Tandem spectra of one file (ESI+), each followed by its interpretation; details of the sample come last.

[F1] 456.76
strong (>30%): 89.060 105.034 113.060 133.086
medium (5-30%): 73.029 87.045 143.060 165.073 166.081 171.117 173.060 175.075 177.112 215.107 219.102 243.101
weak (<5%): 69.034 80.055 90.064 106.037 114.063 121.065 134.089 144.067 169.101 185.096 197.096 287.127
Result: By mass alone: 113.060 C6H9O2+, 89.060 C4H9O2+, 87.045 C4H7O2+, 73.029 C3H5O2+. Often a marker: 89.060 (polyethylene glycol unit); isomers are possible. RT 12.8 min.

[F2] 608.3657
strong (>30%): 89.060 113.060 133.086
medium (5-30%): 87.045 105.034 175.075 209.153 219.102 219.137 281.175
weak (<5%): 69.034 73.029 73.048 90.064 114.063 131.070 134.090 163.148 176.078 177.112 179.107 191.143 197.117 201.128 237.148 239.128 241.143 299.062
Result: By mass alone: 113.060 C6H9O2+, 89.060 C4H9O2+, 87.045 C4H7O2+. Often a marker: 89.060 (polyethylene glycol unit); isomers are possible. RT 12.8 min.

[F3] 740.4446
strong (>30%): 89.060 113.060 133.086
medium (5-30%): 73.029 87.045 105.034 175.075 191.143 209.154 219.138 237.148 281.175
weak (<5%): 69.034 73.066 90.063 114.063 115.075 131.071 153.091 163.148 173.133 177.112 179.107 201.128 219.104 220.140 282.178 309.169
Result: By mass alone: 113.060 C6H9O2+, 89.060 C4H9O2+, 87.045 C4H7O2+, 73.029 C3H5O2+. Often a marker: 89.060 (polyethylene glycol unit); isomers are possible. RT 12.8 min.

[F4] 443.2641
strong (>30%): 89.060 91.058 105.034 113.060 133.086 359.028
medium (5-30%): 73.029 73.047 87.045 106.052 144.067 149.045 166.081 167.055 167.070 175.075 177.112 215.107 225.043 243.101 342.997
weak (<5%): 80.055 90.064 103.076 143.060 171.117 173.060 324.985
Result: By mass alone: 113.060 C6H9O2+, 89.060 C4H9O2+, 87.045 C4H7O2+, 73.029 C3H5O2+. Often a marker: 89.060 (polyethylene glycol unit); isomers are possible. RT 12.8 min.

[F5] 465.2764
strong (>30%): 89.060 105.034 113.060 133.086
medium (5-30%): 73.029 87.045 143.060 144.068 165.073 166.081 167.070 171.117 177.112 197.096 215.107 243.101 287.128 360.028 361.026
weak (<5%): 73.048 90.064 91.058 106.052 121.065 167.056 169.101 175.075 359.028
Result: By mass alone: 171.117 C13H15+, 113.060 C6H9O2+, 89.060 C4H9O2+, 87.045 C4H7O2+, 73.029 C3H5O2+. Often a marker: 89.060 (polyethylene glycol unit); isomers are possible. RT 12.8 min.

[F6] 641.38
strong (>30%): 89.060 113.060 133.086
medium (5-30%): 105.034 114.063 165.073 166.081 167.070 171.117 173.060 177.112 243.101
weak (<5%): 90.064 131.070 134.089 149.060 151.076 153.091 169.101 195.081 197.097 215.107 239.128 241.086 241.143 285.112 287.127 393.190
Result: By mass alone: 171.117 C13H15+, 113.060 C6H9O2+, 89.060 C4H9O2+. Often a marker: 89.060 (polyethylene glycol unit); isomers are possible. RT 12.8 min.

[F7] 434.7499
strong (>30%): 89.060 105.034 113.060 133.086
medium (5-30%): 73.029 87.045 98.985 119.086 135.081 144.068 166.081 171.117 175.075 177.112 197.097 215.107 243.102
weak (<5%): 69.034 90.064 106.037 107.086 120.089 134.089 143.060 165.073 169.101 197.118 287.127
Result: By mass alone: 119.086 C9H11+, 113.060 C6H9O2+, 89.060 C4H9O2+, 87.045 C4H7O2+, 73.029 C3H5O2+. Often a marker: 89.060 (polyethylene glycol unit); isomers are possible. RT 12.8 min.

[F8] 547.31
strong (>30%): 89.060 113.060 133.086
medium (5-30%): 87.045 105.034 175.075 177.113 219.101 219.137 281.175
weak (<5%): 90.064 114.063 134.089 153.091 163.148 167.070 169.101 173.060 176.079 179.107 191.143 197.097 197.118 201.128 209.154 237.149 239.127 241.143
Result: By mass alone: 113.060 C6H9O2+, 89.060 C4H9O2+, 87.045 C4H7O2+. Often a marker: 89.060 (polyethylene glycol unit); isomers are possible. RT 12.8 min.

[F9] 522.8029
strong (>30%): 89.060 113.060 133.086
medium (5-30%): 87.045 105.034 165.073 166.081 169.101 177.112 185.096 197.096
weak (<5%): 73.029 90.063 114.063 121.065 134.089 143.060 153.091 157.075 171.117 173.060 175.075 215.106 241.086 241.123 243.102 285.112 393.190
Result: By mass alone: 113.060 C6H9O2+, 89.060 C4H9O2+, 87.045 C4H7O2+. Often a marker: 89.060 (polyethylene glycol unit); isomers are possible. RT 12.8 min.

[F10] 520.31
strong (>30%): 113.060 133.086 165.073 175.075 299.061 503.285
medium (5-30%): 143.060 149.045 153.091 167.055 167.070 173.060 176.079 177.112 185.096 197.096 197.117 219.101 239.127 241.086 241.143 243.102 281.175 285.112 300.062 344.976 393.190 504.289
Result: By mass alone: 113.060 C6H9O2+. RT 12.8 min.

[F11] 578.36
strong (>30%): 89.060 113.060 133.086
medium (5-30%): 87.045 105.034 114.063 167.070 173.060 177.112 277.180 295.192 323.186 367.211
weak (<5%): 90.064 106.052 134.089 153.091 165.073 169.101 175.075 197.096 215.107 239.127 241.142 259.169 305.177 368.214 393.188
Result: By mass alone: 113.060 C6H9O2+, 89.060 C4H9O2+, 87.045 C4H7O2+. Often a marker: 89.060 (polyethylene glycol unit); isomers are possible. RT 12.8 min.

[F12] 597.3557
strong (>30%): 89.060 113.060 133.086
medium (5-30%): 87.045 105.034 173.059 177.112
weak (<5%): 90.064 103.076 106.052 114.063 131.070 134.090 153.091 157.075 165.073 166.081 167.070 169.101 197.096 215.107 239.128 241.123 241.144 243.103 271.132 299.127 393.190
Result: By mass alone: 113.060 C6H9O2+, 89.060 C4H9O2+, 87.045 C4H7O2+. Often a marker: 89.060 (polyethylene glycol unit); isomers are possible. RT 12.8 min.

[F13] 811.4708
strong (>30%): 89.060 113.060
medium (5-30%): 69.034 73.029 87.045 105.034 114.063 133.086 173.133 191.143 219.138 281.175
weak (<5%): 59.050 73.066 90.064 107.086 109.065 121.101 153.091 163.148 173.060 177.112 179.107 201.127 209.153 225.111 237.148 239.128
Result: By mass alone: 173.133 C13H17+, 113.060 C6H9O2+, 89.060 C4H9O2+, 87.045 C4H7O2+, 73.029 C3H5O2+, 69.034 C4H5O+. Often a marker: 89.060 (polyethylene glycol unit); isomers are possible. RT 12.9 min.

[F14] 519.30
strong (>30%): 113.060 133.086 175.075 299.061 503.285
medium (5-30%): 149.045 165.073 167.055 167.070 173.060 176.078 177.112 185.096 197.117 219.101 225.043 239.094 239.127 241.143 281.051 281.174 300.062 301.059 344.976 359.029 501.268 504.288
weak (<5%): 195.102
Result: By mass alone: 149.045 C5H9O5+, 113.060 C6H9O2+. RT 12.9 min.

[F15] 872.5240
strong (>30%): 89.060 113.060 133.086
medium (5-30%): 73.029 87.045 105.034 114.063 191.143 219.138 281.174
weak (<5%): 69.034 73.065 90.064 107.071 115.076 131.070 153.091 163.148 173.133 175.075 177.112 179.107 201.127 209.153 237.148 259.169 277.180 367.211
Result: By mass alone: 113.060 C6H9O2+, 89.060 C4H9O2+, 87.045 C4H7O2+, 73.029 C3H5O2+. Often a marker: 89.060 (polyethylene glycol unit); isomers are possible. RT 12.9 min.

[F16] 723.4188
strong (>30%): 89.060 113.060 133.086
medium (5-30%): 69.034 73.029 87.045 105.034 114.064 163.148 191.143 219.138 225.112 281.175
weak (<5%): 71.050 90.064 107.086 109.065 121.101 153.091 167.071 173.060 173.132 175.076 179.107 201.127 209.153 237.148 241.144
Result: By mass alone: 163.148 C12H19+, 113.060 C6H9O2+, 89.060 C4H9O2+, 87.045 C4H7O2+, 73.029 C3H5O2+, 69.034 C4H5O+. Often a marker: 89.060 (polyethylene glycol unit); isomers are possible. RT 12.9 min.

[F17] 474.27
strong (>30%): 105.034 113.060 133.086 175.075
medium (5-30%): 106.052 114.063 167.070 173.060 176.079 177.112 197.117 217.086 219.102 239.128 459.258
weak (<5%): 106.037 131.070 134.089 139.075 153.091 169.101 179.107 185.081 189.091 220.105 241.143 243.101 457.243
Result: By mass alone: 113.060 C6H9O2+. RT 12.9 min.

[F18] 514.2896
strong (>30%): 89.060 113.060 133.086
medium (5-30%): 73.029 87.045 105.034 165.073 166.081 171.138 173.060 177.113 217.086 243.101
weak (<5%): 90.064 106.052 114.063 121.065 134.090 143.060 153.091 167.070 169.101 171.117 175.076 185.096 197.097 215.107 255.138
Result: By mass alone: 113.060 C6H9O2+, 89.060 C4H9O2+, 87.045 C4H7O2+, 73.029 C3H5O2+. Often a marker: 89.060 (polyethylene glycol unit); isomers are possible. RT 12.9 min.

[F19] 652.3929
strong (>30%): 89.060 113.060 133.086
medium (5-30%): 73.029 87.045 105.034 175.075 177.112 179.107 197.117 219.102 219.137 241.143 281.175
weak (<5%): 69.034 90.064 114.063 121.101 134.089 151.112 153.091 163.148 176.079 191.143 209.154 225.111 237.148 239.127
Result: By mass alone: 113.060 C6H9O2+, 89.060 C4H9O2+, 87.045 C4H7O2+, 73.029 C3H5O2+. Often a marker: 89.060 (polyethylene glycol unit); isomers are possible. RT 12.9 min.

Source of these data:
Species: Theonella swinhoei
Acquired on: Q Exactive
Preparation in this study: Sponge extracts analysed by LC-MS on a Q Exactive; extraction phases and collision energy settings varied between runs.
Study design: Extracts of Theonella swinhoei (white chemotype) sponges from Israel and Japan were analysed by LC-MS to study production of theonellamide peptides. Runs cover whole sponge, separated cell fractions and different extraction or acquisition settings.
Project: Theonella swinhoei (white chemotype)
Accession: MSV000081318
